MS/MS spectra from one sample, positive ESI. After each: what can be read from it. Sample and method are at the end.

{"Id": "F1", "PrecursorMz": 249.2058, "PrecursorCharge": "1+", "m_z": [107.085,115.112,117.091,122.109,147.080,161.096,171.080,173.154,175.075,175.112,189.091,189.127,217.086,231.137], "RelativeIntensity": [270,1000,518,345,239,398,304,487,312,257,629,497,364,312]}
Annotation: Tentative composition C13H29O4+. This scan alone may not settle the call. RT 5.2 min.

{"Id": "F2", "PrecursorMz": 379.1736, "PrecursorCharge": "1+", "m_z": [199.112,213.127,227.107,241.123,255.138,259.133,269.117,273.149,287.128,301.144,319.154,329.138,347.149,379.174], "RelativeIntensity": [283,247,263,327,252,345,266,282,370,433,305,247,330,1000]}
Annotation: Ion C20H27O7+, likely [M+H]+ of C20H26O7; structure open. Estimated probability 0.88. RT 5.2 min.
Annotated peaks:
- 199.112: C14H15O+
- 213.127: C15H17O+
- 227.107: C15H15O2+
- 241.123: C16H17O2+
- 255.138: C17H19O2+
- 259.133: C16H19O3+
- 269.117: C17H17O3+
- 273.149: C17H21O3+
- 287.128: C17H19O4+ (loss of C3H8O3)
- 301.144: C18H21O4+ (loss of C2H6O3)
- 319.154: C18H23O5+ (loss of C2H4O2)
- 329.138: C19H21O5+ (loss of CH6O2)
- 347.149: C19H23O6+ (loss of CH4O)
- 379.174: C20H27O7+ precursor

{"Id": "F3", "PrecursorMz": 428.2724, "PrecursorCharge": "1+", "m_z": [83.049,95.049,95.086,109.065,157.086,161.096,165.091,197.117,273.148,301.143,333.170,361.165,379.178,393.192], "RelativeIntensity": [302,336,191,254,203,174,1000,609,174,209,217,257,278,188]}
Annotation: Low-mass fragments fit 157.086 C8H13O3+, 109.065 C7H9O+, 95.086 C7H11+, 95.049 C6H7O+, 83.049 C5H7O+. RT 5.3 min.

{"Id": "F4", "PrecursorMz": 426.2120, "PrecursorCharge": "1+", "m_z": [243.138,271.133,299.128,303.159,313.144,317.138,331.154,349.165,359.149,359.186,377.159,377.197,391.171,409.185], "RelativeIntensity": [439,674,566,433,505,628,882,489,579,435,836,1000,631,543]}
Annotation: Ion C21H32NO8+, likely [M+NH4]+ of C21H28O8; structure open. Estimated probability 0.96. RT 5.3 min.
Annotated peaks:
- 243.138: C16H19O2+
- 299.128: C18H19O4+
- 303.159: C18H23O4+
- 313.144: C19H21O4+
- 317.138: C18H21O5+
- 331.154: C19H23O5+ (loss of C2H9NO3)
- 349.165: C19H25O6+ (loss of C2H7NO2)
- 359.149: C20H23O6+ (loss of CH9NO2)
- 377.159: C20H25O7+ (loss of CH7NO)
- 409.185: C21H29O8+ (loss of NH3)

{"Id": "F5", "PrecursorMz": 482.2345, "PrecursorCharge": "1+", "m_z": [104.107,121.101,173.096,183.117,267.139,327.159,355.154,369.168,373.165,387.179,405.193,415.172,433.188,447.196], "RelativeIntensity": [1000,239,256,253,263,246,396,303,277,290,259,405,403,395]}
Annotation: Precursor loses H2O + NH3 to 447.196. Low-mass fragments fit 121.101 C9H13+, 104.107 C5H14NO+. RT 5.3 min.

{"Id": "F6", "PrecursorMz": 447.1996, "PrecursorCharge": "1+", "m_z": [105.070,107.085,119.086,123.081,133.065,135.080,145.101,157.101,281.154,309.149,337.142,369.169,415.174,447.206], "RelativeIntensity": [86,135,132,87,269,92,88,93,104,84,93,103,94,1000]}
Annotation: Precursor loses CH4O to 415.174. Tentative formulas, best first: C24H31O8+ 0.69; C22H32NaO8+ 0.11. If right, neutral C24H30O8, [M+H]+. Assuming C24H31O8+: fragments: 415.174 C23H27O7+, 369.169 C22H25O5+, 337.142 C21H21O4+, 309.149 C20H21O3+, 281.154 C19H21O2+, 157.101 C12H13+, 145.101 C11H13+, 135.080 C9H11O+, 133.065 C9H9O+, 123.081 C8H11O+, 119.086 C9H11+, 107.085 C8H11+, 105.070 C8H9+. RT 5.4 min.

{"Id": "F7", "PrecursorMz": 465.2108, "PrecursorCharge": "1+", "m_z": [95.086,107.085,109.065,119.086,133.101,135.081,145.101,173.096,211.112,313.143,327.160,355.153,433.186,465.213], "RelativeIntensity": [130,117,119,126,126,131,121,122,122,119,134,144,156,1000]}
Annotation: Tentative composition C24H33O9+. This ion alone may not settle the call. Estimated probability 0.64. RT 5.4 min.
Annotated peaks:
- 95.086: C7H11+
- 107.085: C8H11+
- 109.065: C7H9O+
- 119.086: C9H11+
- 133.101: C10H13+
- 135.081: C9H11O+
- 145.101: C11H13+
- 173.096: C12H13O+
- 211.112: C15H15O+
- 313.143: C19H21O4+
- 327.160: C20H23O4+
- 355.153: C21H23O5+
- 433.186: C23H29O8+ (loss of CH4O)
- 465.213: C24H33O9+ precursor

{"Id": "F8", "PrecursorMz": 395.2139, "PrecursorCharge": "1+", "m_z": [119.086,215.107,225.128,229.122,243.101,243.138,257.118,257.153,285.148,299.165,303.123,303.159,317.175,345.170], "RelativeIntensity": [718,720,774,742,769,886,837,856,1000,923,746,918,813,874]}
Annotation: Probably not a sample metabolite as such: calcium adduct ion, CaC17H39O5S+. Estimated probability 0.58. RT 5.4 min.

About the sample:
Source given for the study: environmental samples
MS platform: Q Exactive
Preparation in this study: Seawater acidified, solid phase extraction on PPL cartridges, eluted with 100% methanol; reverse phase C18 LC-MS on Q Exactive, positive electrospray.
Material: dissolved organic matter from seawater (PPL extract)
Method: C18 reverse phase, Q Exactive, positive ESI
Extract: solid phase extraction (PPL), methanol
Title: Lab ETNP 2017 and 2018
